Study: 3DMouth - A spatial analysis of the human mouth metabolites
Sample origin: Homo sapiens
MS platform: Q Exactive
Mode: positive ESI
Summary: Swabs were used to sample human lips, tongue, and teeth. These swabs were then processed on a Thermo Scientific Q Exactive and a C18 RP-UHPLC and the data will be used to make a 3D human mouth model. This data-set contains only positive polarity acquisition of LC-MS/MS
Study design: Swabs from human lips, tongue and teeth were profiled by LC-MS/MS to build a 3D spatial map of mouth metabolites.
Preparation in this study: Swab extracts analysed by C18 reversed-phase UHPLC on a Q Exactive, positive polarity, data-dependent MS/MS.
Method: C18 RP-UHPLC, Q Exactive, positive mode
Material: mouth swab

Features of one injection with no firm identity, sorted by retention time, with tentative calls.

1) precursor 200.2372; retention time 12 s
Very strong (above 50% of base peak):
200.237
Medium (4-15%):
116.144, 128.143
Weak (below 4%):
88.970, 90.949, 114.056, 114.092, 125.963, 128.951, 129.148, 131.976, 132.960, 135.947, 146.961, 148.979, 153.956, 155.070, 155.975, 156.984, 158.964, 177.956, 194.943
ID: Tentative composition C13H30N+. A better scan would help confirm this.

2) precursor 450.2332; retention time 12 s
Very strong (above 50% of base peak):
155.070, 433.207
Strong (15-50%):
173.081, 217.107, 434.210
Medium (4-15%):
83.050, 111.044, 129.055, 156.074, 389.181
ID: [M+NH4]+ of C20H32O10, probably 1,4,7,14,17,20-hexaoxacyclohexacosane-8,13,21,26-tetrone, O=C1CCCCC(=O)OCCOCCOC(=O)CCCCC(=O)OCCOCCO1. Class: Carboxylic acids and derivatives.
Peak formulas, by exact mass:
83.050 = C5H7O+
111.044 = C6H7O2+
129.055 = C6H9O3+
217.107 = C10H17O5+
389.181 = C18H29O9+ (loss of C2H7NO)
433.207 = C20H33O10+ (loss of NH3)
Chance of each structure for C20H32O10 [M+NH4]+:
1,4,7,14,17,20-hexaoxacyclohexacosane-8,13,21,26-tetrone, O=C1CCCCC(=O)OCCOCCOC(=O)CCCCC(=O)OCCOCCO1, p=0.74
none of these, p=0.26

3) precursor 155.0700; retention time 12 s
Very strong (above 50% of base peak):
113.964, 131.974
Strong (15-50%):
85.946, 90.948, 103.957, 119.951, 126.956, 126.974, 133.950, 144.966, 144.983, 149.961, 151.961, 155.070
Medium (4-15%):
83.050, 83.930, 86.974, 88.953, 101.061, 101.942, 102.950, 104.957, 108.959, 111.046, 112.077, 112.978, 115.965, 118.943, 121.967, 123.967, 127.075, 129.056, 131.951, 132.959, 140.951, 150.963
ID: Tentative composition C8H11O3+. Possibly formed in the source. Much of the strong signal is not assigned to this ion.

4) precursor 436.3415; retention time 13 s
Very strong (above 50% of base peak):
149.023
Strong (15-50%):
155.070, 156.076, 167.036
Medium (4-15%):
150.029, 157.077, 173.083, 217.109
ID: C26H46NO4+; most likely C26H42O4 as [M+NH4]+. No structure assigned. Class: Benzene and substituted derivatives. A better scan would help confirm this.
Peak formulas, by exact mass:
149.023 = C8H5O3+
167.036 = C8H7O4+
Chance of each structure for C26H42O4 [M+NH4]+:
Dinonyl phthalate, CCCCCCCCCOC(=O)c1ccccc1C(=O)OCCCCCCCCC, p=0.07
dinonan-2-yl benzene-1,3-dicarboxylate, CCCCCCCC(C)OC(=O)c1cccc(C(=O)OC(C)CCCCCCC)c1, p=0.03
none of these, p=0.90

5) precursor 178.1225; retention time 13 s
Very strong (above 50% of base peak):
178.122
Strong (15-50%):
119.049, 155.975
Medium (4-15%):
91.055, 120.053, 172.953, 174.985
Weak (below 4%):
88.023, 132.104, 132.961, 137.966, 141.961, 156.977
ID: Tentative composition C11H16NO+.
Peak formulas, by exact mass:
91.055 = C7H7+ (loss of C4H9NO)
119.049 = C8H7O+ (loss of C3H9N)
178.122 = C11H16NO+ (precursor)

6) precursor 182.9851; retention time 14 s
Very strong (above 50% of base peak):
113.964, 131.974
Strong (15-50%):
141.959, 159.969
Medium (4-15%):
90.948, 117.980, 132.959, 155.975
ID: Likely inorganic or metal-containing ion.

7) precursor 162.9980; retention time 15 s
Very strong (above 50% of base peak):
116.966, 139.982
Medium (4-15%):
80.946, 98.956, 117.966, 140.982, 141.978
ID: Likely inorganic or metal-containing ion.

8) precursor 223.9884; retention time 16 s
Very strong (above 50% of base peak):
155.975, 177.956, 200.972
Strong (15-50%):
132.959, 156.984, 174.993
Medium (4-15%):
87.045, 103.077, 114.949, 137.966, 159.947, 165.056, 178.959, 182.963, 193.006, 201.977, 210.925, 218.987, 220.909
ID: Likely inorganic or metal-containing ion.

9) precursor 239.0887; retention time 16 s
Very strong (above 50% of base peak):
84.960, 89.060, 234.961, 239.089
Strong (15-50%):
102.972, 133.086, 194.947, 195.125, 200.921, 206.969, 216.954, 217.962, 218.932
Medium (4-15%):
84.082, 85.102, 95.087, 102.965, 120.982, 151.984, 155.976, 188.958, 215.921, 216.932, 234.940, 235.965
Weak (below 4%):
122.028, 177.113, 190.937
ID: Likely inorganic or metal-containing ion. A better scan would help confirm this.

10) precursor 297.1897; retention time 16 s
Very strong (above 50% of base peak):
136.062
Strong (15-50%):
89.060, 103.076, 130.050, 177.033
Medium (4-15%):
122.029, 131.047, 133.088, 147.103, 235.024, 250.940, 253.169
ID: Tentative composition C13H29O7+. A better scan would help confirm this. Much of the strong signal is not assigned to this ion.

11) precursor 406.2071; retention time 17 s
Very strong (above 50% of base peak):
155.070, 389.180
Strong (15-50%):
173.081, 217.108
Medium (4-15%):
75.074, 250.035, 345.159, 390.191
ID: [M+NH4]+ of C18H28O9; a weak lead is 1,4,7,14,17-pentaoxacyclotricosane-8,13,18,23-tetrone, O=C1CCCCC(=O)OCCOC(=O)CCCCC(=O)OCCOCCO1 or something close to it.
Peak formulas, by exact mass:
217.108 = C10H17O5+ (loss of C8H15NO4)
345.159 = C16H25O8+ (loss of C2H7NO)
389.180 = C18H29O9+ (loss of NH3)
Chance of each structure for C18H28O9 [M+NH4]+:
1,4,7,14,17-pentaoxacyclotricosane-8,13,18,23-tetrone, O=C1CCCCC(=O)OCCOC(=O)CCCCC(=O)OCCOCCO1, p=0.38
none of these, p=0.62

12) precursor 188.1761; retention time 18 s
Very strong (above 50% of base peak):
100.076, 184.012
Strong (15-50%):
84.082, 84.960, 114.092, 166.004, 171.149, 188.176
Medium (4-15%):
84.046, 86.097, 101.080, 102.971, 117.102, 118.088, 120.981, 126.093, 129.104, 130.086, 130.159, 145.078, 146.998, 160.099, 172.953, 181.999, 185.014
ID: [M+H]+ of C9H21N3O; a weak lead is N1-Acetylspermidine, CC(=O)NCCCNCCCCN or something close to it.
Peak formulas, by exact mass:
84.046 = C4H6NO+ (loss of C5H16N2)
84.082 = C5H10N+ (loss of C4H12N2O)
86.097 = C5H12N+ (loss of C4H10N2O)
100.076 = C5H10NO+ (loss of C4H12N2)
114.092 = C6H12NO+ (loss of C3H10N2)
117.102 = C5H13N2O+ (loss of C4H9N)
129.104 = C6H13N2O+ (loss of C3H9N)
130.159 = C8H20N+ (loss of CH2N2O)
171.149 = C9H19N2O+ (loss of NH3)
188.176 = C9H22N3O+ (precursor)
Chance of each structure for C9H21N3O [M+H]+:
N1-Acetylspermidine, CC(=O)NCCCNCCCCN, p=0.18
none of these, p=0.82

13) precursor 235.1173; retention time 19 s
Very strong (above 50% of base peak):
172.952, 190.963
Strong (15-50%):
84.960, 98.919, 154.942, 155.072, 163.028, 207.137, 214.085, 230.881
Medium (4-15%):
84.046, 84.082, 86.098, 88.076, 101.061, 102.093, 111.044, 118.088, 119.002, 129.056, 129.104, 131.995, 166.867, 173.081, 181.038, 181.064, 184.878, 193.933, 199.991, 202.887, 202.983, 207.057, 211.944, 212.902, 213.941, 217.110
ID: Fragments with one fitting formula: 88.076 C4H10NO+, 86.098 C5H12N+, 84.082 C5H10N+, 84.046 C4H6NO+.

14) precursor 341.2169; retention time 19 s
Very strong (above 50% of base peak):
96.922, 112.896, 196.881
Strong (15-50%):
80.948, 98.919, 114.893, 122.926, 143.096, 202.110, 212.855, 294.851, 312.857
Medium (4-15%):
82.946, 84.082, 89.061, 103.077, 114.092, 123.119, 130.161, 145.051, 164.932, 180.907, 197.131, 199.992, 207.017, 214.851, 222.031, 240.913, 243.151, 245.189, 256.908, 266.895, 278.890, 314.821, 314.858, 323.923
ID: Tentative composition C15H33O8+. A better scan would help confirm this. Much of the strong signal is not assigned to this ion.

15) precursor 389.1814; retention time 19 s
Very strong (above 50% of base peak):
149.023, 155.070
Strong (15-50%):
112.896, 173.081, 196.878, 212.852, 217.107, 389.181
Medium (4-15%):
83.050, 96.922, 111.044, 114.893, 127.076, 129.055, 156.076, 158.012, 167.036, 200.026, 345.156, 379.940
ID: [M+H]+ of C18H28O9; a weak lead is 1,4,7,14,17-pentaoxacyclotricosane-8,13,18,23-tetrone, O=C1CCCCC(=O)OCCOC(=O)CCCCC(=O)OCCOCCO1 or something close to it.
Peak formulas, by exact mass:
83.050 = C5H7O+
111.044 = C6H7O2+
127.076 = C7H11O2+
129.055 = C6H9O3+
149.023 = C8H5O3+
167.036 = C8H7O4+
217.107 = C10H17O5+ (loss of C8H12O4)
345.156 = C16H25O8+ (loss of C2H4O)
389.181 = C18H29O9+ (precursor)
Chance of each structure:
1,4,7,14,17-pentaoxacyclotricosane-8,13,18,23-tetrone, O=C1CCCCC(=O)OCCOC(=O)CCCCC(=O)OCCOCCO1 as [M+H]+, p=0.27
O=C(O)CCCCC(=O)OCCOCCOCCOC(=O)CCCCC(=O)O as [M+H-H2O]+, p=0.05
none of these, p=0.68

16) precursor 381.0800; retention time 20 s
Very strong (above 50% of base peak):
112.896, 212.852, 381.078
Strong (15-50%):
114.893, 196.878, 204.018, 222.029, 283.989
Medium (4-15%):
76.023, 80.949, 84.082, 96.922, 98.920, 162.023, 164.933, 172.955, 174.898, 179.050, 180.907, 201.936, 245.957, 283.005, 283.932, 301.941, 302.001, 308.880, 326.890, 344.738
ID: Likely inorganic or metal-containing ion.
